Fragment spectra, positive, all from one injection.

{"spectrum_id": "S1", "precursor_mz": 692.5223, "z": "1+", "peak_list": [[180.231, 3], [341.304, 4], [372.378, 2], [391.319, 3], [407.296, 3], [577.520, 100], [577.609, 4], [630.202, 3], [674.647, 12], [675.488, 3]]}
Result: Tentative composition C37H75NO8P+. Likely class: Glycerophospholipids. tR 1247 s.

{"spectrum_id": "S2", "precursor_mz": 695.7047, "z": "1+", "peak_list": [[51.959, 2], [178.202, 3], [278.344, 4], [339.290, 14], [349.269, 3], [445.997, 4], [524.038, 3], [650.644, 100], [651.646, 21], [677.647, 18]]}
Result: C44H91N2O3+; most likely C44H87NO3 as [M+NH4]+. No structure assigned. This scan alone may not settle the call. tR 1247 s.
Annotated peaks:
650.644 = C42H84NO3+ (loss of C2H7N)
339.290 = C21H39O3+

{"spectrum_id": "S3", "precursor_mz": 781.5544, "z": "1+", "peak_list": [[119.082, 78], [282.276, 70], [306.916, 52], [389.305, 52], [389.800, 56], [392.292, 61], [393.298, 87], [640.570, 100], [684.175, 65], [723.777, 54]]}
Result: Tentative composition C43H83KO7P+. Another ion of the same compound would help confirm this. tR 1248 s.

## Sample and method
Organism: Mus musculus
Mass spectrometer: Q Exactive
Preparation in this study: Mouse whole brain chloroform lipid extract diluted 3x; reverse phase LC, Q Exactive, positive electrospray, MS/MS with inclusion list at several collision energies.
Extract: chloroform lipid extract, 3x diluted
Genotype: wild type
Material: whole brain
Dataset: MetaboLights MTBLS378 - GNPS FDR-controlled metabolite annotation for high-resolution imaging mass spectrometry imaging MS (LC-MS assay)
